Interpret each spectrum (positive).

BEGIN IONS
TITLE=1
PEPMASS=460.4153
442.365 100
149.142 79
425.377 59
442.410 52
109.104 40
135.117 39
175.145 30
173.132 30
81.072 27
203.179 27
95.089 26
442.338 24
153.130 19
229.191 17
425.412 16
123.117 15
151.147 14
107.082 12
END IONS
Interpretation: Tentative composition C30H54NO2+. tR 4.4 min.

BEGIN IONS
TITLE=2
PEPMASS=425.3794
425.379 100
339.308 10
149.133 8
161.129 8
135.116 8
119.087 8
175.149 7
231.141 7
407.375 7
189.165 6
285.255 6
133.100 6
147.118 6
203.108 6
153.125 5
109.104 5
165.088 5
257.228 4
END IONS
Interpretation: Composition C30H49O+; not identified further. tR 4.4 min.

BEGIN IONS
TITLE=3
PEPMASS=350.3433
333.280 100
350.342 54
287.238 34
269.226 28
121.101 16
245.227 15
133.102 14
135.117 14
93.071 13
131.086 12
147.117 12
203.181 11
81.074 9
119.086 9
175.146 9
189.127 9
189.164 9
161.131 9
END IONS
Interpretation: Low-mass fragments fit 147.117 C11H15+, 135.117 C10H15+, 133.102 C10H13+, 131.086 C10H11+, 121.101 C9H13+, 119.086 C9H11+. Formula: undetermined. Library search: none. tR 4.4 min.

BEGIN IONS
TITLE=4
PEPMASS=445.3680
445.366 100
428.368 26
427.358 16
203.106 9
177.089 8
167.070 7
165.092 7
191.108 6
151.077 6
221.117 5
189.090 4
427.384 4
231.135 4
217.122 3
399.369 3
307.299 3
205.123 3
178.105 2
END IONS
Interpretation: Composition C29H49O3+; not identified further. A better scan would help confirm this. Estimated probability 0.96. tR 4.4 min.
Fragment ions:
  151.077 C9H11O2+
  165.092 C10H13O2+
  167.070 C9H11O3+
  203.106 C13H15O2+
  205.123 C13H17O2+
  221.117 C13H17O3+
  427.358 C29H47O2+ (H2O lost)
  428.368 C29H48O2+•
  445.366 C29H49O3+ precursor

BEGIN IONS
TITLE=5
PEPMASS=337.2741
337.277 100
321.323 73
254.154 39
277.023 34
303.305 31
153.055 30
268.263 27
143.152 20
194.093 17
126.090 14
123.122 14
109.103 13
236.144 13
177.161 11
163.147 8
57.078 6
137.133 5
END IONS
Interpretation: Low-mass fragments fit 153.055 C8H9O3+, 137.133 C10H17+. Formula: undetermined. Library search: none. tR 4.5 min.

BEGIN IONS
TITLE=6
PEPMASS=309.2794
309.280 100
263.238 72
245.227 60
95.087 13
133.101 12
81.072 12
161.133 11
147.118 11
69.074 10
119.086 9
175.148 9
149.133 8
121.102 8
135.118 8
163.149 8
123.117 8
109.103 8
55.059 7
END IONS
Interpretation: Tentatively the lipid FA 18:2 ethyl ester (C20H36O2, [M+H]+). Estimated probability 0.50. tR 4.5 min.
Fragment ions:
  119.086 C9H11+
  121.102 C9H13+
  123.117 C9H15+
  133.101 C10H13+
  147.118 C11H15+
  149.133 C11H17+
  161.133 C12H17+
  163.149 C12H19+
  245.227 C18H29+ (C2H8O2 lost)
  263.238 C18H31O+ (C2H6O lost)
  309.280 C20H37O2+ precursor

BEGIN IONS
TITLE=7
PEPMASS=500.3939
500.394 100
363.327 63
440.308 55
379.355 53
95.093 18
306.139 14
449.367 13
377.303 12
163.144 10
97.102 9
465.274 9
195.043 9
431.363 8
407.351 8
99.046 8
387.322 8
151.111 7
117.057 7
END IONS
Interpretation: Low-mass fragments fit 163.144 C7H19N2O2+, 97.102 C7H13+. Formula: undetermined. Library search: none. tR 4.5 min.

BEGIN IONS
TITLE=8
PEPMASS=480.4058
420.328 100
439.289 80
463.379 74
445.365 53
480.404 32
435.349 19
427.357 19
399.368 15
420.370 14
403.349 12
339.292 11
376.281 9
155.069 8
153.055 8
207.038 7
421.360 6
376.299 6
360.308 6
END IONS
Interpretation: Likely formula C29H50O4 ([M+NH4]+, ion C29H54NO4+). tR 4.5 min.

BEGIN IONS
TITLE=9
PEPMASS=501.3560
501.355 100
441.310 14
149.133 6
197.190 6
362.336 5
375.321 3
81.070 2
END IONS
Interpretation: Tentative composition C29H50NaO5+. Another ion of the same compound would help confirm this. tR 4.4 min.

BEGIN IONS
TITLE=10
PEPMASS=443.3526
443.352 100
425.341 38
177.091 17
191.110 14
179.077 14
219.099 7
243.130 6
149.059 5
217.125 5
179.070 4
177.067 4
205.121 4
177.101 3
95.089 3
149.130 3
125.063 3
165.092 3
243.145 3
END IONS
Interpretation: Tentative composition C29H47O3+. Estimated probability 0.77. tR 4.5 min.
Fragment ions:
  149.059 C9H9O2+
  165.092 C10H13O2+
  177.091 C11H13O2+
  425.341 C29H45O2+ (H2O lost)
  443.352 C29H47O3+ precursor

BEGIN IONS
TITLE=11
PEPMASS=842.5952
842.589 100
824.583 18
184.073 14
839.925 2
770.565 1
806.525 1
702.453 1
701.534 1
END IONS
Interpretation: Tentative composition C46H85NO10P+. A better scan would help confirm this. Estimated probability 0.77. tR 4.4 min.
Structure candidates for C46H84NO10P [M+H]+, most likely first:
  CCCCCCCCC=CCCCCCCCCOCC(COP(=O)([O-])OCC[N+](C)(C)C)OC(=O)CCCC=CCC1C2CC(OO2)C1C=CC(O)CCCCC 0.09
  CCCCCCC=CCCCCCCCCC=COC(COC(=O)CCCC=CCC1C(O)CC(O)C1C=CC(O)CCCCC)COP(=O)([O-])OCC[N+](C)(C)C 0.05
  CCCCCCCCC=CCCCCCCC=COC(COC(=O)CCCC=CCC1C(O)CC(O)C1C=CC(O)CCCCC)COP(=O)([O-])OCC[N+](C)(C)C 0.05
  other 0.81
Fragment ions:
  184.073 C5H15NO4P+
  824.583 C46H83NO9P+ (H2O lost)
  842.589 C46H85NO10P+ precursor

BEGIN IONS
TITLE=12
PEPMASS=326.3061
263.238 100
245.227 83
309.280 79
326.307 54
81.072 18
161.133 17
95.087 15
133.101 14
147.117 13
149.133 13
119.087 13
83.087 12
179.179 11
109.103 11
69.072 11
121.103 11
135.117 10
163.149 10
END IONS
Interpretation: Likely formula C20H36O2 ([M+NH4]+, ion C20H40NO2+). Class: Fatty Acyls. Estimated probability 0.78. tR 4.6 min.
Fragment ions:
  119.087 C9H11+
  133.101 C10H13+
  135.117 C10H15+
  147.117 C11H15+
  149.133 C11H17+
  161.133 C12H17+
  163.149 C12H19+
  179.179 C13H23+
  245.227 C18H29+ (C2H11NO2 lost)
  263.238 C18H31O+ (C2H9NO lost)
  309.280 C20H37O2+ (NH3 lost)
  326.307 C20H40NO2+ precursor

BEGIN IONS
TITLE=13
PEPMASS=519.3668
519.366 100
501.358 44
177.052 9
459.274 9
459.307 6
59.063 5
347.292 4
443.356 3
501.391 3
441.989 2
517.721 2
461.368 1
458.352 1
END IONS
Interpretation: Precursor loses H2O to 501.358. Formula: undetermined. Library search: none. tR 4.4 min.

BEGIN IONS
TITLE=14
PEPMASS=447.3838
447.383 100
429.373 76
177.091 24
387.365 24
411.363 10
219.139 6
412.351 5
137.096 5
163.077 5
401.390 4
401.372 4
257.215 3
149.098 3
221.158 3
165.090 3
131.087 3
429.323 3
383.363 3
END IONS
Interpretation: Tentative composition C29H51O3+. A better scan would help confirm this. Estimated probability 0.89. tR 4.5 min.
Structure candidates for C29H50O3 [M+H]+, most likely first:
  Tocopherylquinone, CC1=C(C)C(=O)C(CCC(C)(O)CCCC(C)CCCC(C)CCCC(C)C)=C(C)C1=O 0.29
  other 0.71
Fragment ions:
  137.096 C9H13O+
  163.077 C10H11O2+
  177.091 C11H13O2+
  219.139 C14H19O2+
  387.365 C27H47O+ (C2H4O2 lost)
  411.363 C29H47O+ (2 H2O lost)
  429.373 C29H49O2+ (H2O lost)
  447.383 C29H51O3+ precursor

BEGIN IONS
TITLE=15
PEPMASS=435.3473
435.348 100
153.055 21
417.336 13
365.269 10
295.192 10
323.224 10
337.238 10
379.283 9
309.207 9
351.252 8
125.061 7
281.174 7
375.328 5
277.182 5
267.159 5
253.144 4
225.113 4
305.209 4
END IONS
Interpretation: Tentative composition C27H47O4+. A better scan would help confirm this. Estimated probability 0.74. tR 4.5 min.
Fragment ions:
  125.061 C7H9O2+
  153.055 C8H9O3+
  225.113 C12H17O4+
  253.144 C14H21O4+
  267.159 C15H23O4+
  277.182 C17H25O3+
  295.192 C17H27O4+
  309.207 C18H29O4+
  323.224 C19H31O4+
  337.238 C20H33O4+ (C7H14 lost)
  365.269 C22H37O4+ (C5H10 lost)
  375.328 C25H43O2+ (C2H4O2 lost)
  417.336 C27H45O3+ (H2O lost)
  435.348 C27H47O4+ precursor

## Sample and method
Species named by the depositors: Homo sapiens/Rattus norvegicus
Method: QTOF positive mode
Title: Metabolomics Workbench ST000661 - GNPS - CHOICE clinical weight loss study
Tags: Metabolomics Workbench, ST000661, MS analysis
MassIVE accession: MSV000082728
